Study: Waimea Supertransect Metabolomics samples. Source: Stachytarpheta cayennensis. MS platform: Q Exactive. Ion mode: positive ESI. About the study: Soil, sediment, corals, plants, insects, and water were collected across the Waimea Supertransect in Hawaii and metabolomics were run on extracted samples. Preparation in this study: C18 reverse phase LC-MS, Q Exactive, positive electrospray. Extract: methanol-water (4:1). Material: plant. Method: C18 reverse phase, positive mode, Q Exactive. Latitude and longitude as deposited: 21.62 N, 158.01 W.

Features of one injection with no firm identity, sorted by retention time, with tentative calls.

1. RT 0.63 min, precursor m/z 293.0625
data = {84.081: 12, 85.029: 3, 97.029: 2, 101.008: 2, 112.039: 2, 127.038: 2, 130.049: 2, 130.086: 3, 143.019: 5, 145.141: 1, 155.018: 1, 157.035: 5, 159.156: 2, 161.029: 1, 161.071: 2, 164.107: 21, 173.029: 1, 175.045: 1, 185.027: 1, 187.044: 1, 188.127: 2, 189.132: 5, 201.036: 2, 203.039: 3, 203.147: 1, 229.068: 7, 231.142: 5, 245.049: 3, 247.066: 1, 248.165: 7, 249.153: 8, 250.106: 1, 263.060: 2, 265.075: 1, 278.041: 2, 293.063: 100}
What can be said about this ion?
Fragments with one fitting formula: 161.071 C9H9N2O+, 112.039 C5H6NO2+, 97.029 C5H5O2+, 85.029 C4H5O2+, 84.081 C5H10N+.

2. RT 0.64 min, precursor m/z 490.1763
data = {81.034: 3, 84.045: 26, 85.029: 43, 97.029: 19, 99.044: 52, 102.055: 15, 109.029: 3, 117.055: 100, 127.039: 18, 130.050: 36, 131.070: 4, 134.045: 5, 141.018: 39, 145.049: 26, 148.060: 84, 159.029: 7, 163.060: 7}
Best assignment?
Ion formula C17H32NO15+; adduct and structure open. A better scan would help confirm this.
Annotated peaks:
  85.029: C4H5O2+
  97.029: C5H5O2+
  99.044: C5H7O2+
  117.055: C5H9O3+
  127.039: C6H7O3+
  141.018: C6H5O4+
  145.049: C6H9O4+
  159.029: C6H7O5+
  163.060: C6H11O5+

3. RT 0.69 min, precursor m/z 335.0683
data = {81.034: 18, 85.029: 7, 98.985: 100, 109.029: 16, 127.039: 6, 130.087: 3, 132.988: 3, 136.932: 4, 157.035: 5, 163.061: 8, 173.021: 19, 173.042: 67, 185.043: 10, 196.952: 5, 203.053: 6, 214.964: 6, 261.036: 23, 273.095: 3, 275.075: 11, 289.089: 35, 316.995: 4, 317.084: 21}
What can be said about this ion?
Fragments with one fitting formula: 127.039 C6H7O3+, 109.029 C6H5O2+.

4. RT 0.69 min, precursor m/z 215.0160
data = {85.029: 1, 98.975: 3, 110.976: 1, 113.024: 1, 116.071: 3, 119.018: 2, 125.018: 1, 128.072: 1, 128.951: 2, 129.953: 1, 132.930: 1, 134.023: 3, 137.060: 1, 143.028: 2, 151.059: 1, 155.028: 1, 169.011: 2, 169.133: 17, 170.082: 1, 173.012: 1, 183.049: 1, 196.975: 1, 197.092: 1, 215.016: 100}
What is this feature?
Ion formula C6H8NaO7+; adduct and structure open. A better scan would help confirm this.

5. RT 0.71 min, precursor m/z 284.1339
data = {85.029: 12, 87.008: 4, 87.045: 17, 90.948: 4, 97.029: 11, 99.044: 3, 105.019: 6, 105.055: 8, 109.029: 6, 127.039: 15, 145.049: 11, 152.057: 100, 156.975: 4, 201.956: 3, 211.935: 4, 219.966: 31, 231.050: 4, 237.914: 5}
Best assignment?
Ion formula C10H22NO8+; adduct and structure open. A better scan would help confirm this.

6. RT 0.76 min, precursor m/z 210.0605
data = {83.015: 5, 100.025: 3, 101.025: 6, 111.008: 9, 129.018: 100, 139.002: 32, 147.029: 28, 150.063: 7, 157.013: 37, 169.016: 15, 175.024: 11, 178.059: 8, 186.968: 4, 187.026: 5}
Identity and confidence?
[M+NH4]+ of C6H8O7; best candidate, uncertain: Citric acid, O=C(O)CC(O)(CC(=O)O)C(=O)O. Class: Carboxylic acids and derivatives.
Structure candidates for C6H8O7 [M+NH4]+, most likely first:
  Citric acid, O=C(O)CC(O)(CC(=O)O)C(=O)O (0.63)
  2-(dioxiran-3-ylmethyl)-2-hydroxybutanedioic acid, O=C(O)CC(O)(CC1OO1)C(=O)O (0.11)
  2-[(3R)-3,5,5-trihydroxy-2-oxooxolan-3-yl]acetic acid, O=C(O)CC1(O)CC(O)(O)OC1=O (0.05)
  1-hydroxypropane-1,1,3-tricarboxylic acid, O=C(O)CCC(O)(C(=O)O)C(=O)O (0.03)
  other (0.18)
Annotated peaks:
  111.008: C5H3O3+ (CH9NO4 lost)
  129.018: C5H5O4+ (CH7NO3 lost)
  147.029: C5H7O5+ (CH5NO2 lost)
  157.013: C6H5O5+ (2 H2O + NH3 lost)
  175.024: C6H7O6+ (H2O + NH3 lost)

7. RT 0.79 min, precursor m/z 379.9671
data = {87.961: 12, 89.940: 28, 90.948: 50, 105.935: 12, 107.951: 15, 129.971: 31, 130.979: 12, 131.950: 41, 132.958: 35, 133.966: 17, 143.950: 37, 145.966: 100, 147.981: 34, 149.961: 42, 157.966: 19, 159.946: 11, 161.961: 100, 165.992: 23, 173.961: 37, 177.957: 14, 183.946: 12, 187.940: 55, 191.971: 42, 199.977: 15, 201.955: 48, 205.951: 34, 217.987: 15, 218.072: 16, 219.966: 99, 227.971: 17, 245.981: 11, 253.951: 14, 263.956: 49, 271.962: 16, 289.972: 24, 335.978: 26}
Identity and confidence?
Likely inorganic or metal-containing ion.

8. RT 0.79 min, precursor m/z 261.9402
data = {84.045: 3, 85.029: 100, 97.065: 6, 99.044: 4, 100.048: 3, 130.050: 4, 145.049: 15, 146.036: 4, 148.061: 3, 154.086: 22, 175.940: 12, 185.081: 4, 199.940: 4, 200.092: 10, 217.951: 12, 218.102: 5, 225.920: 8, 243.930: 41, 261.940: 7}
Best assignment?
Likely inorganic or metal-containing ion. A better scan would help confirm this.

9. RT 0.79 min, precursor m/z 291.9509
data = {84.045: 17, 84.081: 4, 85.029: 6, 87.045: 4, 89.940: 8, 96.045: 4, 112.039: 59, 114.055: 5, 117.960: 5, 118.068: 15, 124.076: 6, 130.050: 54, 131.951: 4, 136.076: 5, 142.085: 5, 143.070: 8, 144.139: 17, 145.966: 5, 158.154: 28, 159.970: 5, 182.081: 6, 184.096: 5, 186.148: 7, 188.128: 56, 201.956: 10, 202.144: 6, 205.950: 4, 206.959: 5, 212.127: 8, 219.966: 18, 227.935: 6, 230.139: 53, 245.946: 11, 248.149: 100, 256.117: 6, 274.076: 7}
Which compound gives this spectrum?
Likely inorganic or metal-containing ion. A better scan would help confirm this.

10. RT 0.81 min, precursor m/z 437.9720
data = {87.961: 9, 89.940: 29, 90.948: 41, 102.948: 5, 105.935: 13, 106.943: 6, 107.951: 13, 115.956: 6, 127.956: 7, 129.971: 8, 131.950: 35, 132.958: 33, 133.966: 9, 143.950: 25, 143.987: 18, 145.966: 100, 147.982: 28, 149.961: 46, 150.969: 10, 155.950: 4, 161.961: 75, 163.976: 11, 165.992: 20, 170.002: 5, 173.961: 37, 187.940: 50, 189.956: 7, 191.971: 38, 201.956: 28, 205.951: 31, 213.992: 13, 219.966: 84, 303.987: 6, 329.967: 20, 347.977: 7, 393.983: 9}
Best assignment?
Likely inorganic or metal-containing ion.

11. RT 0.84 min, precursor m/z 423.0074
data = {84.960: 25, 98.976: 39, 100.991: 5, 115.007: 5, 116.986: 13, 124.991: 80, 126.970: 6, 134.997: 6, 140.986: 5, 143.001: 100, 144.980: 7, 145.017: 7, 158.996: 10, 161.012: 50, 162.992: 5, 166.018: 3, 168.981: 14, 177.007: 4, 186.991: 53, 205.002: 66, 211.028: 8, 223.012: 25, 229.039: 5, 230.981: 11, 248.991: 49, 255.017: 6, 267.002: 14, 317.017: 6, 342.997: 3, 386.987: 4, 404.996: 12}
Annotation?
Likely calcium adduct ion: CaC13H14NO11Na+.

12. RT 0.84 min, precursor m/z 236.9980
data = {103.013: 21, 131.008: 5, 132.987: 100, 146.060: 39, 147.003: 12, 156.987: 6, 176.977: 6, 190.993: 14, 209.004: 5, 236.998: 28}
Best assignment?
Likely inorganic or metal-containing ion. A better scan would help confirm this.

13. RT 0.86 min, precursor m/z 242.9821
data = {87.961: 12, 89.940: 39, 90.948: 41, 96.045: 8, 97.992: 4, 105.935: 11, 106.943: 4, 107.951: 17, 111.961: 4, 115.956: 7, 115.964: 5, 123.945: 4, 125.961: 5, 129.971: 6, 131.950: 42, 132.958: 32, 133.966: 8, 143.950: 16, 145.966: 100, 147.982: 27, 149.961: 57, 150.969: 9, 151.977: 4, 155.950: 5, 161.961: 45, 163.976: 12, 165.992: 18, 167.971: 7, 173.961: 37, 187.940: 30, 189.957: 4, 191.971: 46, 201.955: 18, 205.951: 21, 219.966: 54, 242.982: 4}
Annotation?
Likely inorganic or metal-containing ion.

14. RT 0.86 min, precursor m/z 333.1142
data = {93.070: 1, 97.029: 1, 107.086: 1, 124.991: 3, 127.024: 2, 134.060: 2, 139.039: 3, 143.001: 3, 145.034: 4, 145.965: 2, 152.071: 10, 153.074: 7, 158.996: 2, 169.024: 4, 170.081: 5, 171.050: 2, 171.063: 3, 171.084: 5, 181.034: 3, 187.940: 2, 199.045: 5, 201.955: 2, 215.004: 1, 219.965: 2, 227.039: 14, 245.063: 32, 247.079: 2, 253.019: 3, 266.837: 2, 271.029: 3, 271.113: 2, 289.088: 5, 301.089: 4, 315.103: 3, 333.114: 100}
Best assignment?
Ion formula probably C12H22NaO9+. A better scan would help confirm this.
Annotated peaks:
  93.070: C7H9+
  107.086: C8H11+
  127.024: C2H7O6+
  139.039: C7H7O3+ (C5H15NaO6 lost)
  171.050: C4H11O7+ (C8H11NaO2 lost)
  171.063: C6H12NaO4+ (C6H10O5 lost)
  181.034: C5H9O7+ (C7H13NaO2 lost)
  199.045: C5H11O8+ (C7H11NaO lost)
  227.039: C6H11O9+ (C6H11Na lost)
  245.063: C8H14NaO7+ (C4H8O2 lost)
  247.079: C8H16NaO7+ (C4H6O2 lost)
  333.114: C12H22NaO9+ (precursor)

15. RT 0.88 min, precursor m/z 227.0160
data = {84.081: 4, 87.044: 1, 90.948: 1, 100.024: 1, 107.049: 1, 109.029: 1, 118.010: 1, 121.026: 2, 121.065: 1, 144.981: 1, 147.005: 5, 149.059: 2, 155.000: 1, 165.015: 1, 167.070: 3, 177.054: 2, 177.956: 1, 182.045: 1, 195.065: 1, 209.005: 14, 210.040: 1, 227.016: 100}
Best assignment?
Mass differences fit H2O to 209.005.

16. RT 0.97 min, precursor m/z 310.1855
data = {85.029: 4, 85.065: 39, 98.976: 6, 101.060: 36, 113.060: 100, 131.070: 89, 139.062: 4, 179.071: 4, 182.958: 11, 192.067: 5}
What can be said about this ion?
Formula candidates: C13H28NO7+ 0.88. If right, neutral C13H24O7, [M+NH4]+. Assuming C13H28NO7+: peaks explained: 179.071 C10H11O3+, 131.070 C6H11O3+, 113.060 C6H9O2+, 101.060 C5H9O2+, 85.065 C5H9O+, 85.029 C4H5O2+.
